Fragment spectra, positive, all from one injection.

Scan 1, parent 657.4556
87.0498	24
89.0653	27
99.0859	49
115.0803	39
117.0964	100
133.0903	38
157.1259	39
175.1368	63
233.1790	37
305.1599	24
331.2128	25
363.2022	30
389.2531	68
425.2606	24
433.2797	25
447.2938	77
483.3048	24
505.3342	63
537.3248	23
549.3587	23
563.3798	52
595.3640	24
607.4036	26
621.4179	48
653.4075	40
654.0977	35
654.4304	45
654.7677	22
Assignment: Best ion formula, uncertain: C34H66NaO10+. This spectrum alone may not be enough to confirm it. Much of the strong signal is not assigned to this ion. tR 575 s.

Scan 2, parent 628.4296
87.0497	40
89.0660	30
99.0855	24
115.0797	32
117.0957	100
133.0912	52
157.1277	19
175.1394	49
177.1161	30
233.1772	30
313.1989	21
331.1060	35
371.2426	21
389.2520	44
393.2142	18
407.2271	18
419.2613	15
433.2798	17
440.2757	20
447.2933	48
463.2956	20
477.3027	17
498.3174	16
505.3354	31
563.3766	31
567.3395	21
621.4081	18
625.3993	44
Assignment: Likely siloxane background ion. A better scan would help confirm this. (p = 0.93). tR 537 s.

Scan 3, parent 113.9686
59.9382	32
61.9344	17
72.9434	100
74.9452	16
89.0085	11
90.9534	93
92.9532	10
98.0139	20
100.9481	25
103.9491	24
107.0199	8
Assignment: Likely inorganic or metal-containing ion. (p = 0.80). tR 746 s.

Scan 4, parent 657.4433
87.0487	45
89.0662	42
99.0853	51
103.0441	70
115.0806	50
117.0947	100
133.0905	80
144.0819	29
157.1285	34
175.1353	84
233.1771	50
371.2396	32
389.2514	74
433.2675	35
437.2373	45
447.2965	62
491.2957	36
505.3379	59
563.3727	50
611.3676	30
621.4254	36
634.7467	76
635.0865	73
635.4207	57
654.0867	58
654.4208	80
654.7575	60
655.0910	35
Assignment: Neutral losses: 2 H2O to 621.4254. By mass alone: 144.0819 C10H10N+. No formula scored well. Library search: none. tR 552 s.

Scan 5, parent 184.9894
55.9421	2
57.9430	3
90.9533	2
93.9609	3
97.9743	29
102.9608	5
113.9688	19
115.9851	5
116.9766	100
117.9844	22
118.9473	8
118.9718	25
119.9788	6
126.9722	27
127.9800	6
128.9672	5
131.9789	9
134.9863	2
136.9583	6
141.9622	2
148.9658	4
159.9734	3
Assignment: Likely inorganic or metal-containing ion. (p = 0.80). tR 746 s.

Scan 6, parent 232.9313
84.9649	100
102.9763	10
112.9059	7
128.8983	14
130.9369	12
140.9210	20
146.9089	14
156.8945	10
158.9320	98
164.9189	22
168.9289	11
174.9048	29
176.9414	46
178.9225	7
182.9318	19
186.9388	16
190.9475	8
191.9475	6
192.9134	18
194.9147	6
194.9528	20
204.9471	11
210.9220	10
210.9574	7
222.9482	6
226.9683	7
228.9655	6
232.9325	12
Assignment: Likely inorganic or metal-containing ion. (p = 0.80). tR 750 s.

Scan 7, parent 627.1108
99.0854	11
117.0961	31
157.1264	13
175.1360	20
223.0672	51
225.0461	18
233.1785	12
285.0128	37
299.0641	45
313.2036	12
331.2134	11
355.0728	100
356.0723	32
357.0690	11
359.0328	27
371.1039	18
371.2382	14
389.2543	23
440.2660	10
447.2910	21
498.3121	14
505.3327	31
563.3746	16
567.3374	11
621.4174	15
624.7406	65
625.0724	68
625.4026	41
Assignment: Likely siloxane background ion. (p = 0.95). tR 541 s.

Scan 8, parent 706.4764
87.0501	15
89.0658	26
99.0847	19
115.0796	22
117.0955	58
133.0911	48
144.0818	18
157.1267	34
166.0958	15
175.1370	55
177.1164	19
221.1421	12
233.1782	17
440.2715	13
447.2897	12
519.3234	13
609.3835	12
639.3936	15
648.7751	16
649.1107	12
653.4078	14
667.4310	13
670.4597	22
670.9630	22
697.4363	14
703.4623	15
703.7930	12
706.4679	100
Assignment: By mass alone: 144.0818 C10H10N+. No formula scored well. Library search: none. tR 539 s.

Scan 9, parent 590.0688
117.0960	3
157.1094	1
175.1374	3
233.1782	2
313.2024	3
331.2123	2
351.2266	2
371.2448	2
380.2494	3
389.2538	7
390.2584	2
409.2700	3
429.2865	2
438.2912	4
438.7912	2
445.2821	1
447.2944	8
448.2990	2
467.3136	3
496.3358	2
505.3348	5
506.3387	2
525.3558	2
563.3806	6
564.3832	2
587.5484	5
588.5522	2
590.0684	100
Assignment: Likely inorganic or metal-containing ion. A better scan would help confirm this. (p = 0.78). tR 605 s.

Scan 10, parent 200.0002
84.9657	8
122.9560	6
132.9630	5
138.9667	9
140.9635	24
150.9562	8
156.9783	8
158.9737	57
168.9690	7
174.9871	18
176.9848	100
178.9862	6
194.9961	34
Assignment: Likely inorganic or metal-containing ion. (p = 0.80). tR 751 s.

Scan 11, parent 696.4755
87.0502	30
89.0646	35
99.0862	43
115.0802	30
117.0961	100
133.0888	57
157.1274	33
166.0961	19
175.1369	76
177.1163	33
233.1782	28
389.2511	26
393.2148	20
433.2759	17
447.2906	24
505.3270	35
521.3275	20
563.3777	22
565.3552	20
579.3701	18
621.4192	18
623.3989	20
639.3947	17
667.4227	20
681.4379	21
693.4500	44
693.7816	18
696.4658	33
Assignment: No formula scored well. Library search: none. tR 555 s.

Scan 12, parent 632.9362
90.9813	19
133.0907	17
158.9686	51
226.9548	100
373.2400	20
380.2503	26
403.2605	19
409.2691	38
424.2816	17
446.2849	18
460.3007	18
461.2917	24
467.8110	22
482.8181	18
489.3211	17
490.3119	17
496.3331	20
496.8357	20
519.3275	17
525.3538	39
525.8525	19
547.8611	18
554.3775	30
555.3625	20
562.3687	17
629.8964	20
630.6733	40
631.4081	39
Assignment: Likely inorganic or metal-containing ion. A better scan would help confirm this. (p = 0.77). tR 715 s.

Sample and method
Organism: Mus musculus
Mass spectrometer: impact
Latitude and longitude as deposited: 32.84 N, 117.26 W
Material: feces
Treatment: uninfected control
Extract: 50% methanol
Infection phase: post
Method: LC-MS C18 positive ESI, maXis Impact
Time: day 21 post-infection
Health: healthy
Tags: Chagas, fecal, Trypanosoma cruzi
